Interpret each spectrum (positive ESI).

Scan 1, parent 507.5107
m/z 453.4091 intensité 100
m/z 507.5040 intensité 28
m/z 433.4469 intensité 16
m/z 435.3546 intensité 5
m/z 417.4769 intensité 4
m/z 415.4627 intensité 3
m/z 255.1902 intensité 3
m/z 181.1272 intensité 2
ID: Ion formula probably C34H67O2+. This scan alone may not settle the call. Some main peaks are unassigned, so the spectrum may be mixed. tR 67.5 min.

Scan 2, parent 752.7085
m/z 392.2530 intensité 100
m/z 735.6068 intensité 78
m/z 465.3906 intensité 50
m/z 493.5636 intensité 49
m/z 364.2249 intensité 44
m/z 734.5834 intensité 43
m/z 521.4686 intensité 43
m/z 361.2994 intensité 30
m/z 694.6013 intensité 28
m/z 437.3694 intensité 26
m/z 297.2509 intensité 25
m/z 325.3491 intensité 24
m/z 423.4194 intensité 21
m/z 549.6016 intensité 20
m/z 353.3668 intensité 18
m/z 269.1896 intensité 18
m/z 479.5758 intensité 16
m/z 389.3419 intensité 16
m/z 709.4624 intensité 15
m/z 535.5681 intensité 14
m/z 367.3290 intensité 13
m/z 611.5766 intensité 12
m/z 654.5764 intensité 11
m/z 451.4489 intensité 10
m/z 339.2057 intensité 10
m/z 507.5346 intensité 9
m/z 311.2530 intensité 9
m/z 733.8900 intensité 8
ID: Ion formula probably C47H94NO5+. tR 67.5 min.

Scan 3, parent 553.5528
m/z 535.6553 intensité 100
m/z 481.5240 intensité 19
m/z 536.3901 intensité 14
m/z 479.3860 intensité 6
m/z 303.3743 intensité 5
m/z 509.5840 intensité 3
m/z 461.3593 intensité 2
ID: Reads as inorganic or metal-containing ion. (p = 0.65). tR 67.6 min.

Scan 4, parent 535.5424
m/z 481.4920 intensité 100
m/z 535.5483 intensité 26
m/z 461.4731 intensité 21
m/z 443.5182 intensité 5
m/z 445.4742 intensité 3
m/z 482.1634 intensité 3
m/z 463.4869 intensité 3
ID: Ion formula probably C36H71O2+. This ion alone may not settle the call. Some main peaks are unassigned, so the spectrum may be mixed. tR 67.6 min.

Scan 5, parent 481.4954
m/z 103.0752 intensité 100 <C5H11O2+>
m/z 481.4968 intensité 99 <precursor>
m/z 97.1010 intensité 81 <C7H13+>
m/z 135.1165 intensité 73 <C10H15+>
m/z 139.1113 intensité 70 <C9H15O+>
m/z 149.1321 intensité 61 <C11H17+>
m/z 95.0854 intensité 59 <C7H11+>
m/z 121.1009 intensité 57 <C9H13+>
m/z 125.0958 intensité 51 <C8H13O+>
m/z 109.1010 intensité 49 <C8H13+>
m/z 163.1477 intensité 45 <C12H19+>
m/z 153.1271 intensité 43 <C10H17O+>
m/z 117.0908 intensité 39 <C6H13O2+>
m/z 167.1427 intensité 33 <C11H19O+>
m/z 215.2001 intensité 32 <C13H27O2+>
m/z 177.1633 intensité 31 <C13H21+>
m/z 107.0854 intensité 29 <C8H11+>
m/z 97.0647 intensité 28 <C6H9O+>
m/z 111.1166 intensité 27 <C8H15+>
m/z 123.1166 intensité 27 <C9H15+>
m/z 201.1842 intensité 26 <C12H25O2+>
m/z 131.1063 intensité 25 <C7H15O2+>
m/z 257.2469 intensité 25 <C16H33O2+>
m/z 191.1787 intensité 24 <C14H23+>
m/z 111.0802 intensité 24 <C7H11O+>
m/z 271.2621 intensité 24 <C17H35O2+>
m/z 229.2155 intensité 23 <C14H29O2+>
m/z 101.0595 intensité 23 <C5H9O2+>
ID: [M+H]+ of C32H64O2; a weak lead is Methyl hentriacontanoate, CCCCCCCCCCCCCCCCCCCCCCCCCCCCCCC(=O)OC or something close to it. (p = 0.51). tR 67.6 min.
Ranked candidates for C32H64O2 [M+H]+: Methyl hentriacontanoate, CCCCCCCCCCCCCCCCCCCCCCCCCCCCCCC(=O)OC (0.21); ethyl triacontanoate, CCCCCCCCCCCCCCCCCCCCCCCCCCCCCC(=O)OCC (0.05); hexyl hexacosanoate, CCCCCCCCCCCCCCCCCCCCCCCCCC(=O)OCCCCCC (0.04); other (0.70)

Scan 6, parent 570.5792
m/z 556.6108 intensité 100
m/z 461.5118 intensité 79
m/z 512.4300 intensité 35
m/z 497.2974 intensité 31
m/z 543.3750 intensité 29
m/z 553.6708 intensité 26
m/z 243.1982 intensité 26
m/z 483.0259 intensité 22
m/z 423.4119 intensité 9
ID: Ion formula probably C36H76NO3+. This scan alone may not settle the call. tR 67.6 min.

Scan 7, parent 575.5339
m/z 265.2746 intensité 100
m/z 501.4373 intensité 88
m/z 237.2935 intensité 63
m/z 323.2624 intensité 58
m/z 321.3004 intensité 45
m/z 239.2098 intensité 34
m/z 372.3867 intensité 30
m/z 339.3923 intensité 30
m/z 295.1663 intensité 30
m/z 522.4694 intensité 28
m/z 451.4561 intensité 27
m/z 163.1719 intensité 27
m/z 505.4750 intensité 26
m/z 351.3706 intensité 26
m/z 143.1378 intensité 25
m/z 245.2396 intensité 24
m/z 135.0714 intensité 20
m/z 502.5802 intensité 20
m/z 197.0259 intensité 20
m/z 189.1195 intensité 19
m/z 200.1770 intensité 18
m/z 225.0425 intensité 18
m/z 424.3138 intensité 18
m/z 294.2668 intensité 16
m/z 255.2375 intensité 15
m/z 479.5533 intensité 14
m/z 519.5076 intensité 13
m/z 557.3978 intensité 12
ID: Ion formula probably C36H72NaO3+. This ion alone may not settle the call. tR 67.6 min.

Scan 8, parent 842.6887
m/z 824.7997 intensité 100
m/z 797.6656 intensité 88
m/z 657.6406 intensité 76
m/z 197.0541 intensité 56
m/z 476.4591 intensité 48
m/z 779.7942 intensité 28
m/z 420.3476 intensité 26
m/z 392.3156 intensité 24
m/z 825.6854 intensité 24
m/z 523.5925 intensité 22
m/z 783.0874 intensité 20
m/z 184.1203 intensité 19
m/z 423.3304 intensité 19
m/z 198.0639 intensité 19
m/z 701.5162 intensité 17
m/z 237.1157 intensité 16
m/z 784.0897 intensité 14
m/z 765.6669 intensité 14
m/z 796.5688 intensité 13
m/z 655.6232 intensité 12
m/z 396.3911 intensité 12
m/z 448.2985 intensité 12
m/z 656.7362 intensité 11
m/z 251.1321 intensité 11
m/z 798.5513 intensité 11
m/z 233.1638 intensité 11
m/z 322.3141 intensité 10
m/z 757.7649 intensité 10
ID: Ion formula probably C49H95NO7P+. The selected precursor is its M+2 isotope peak. tR 67.6 min.

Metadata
Species: Mus musculus
Instrument: LTQ Orbitrap Velos
Study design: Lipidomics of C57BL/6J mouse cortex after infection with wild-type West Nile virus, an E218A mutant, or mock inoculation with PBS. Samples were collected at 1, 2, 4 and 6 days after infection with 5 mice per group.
Run details: strain: C57BL/6J; time: 4 days; method: LC-MS/MS lipidomics, positive mode, C18 150 mm; treatment: wild-type West Nile virus; material: brain cortex; extract: MPLEx chloroform/methanol, lipid phase
Dataset: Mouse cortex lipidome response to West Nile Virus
Keywords: omics, lipidomics, WNV
Accession: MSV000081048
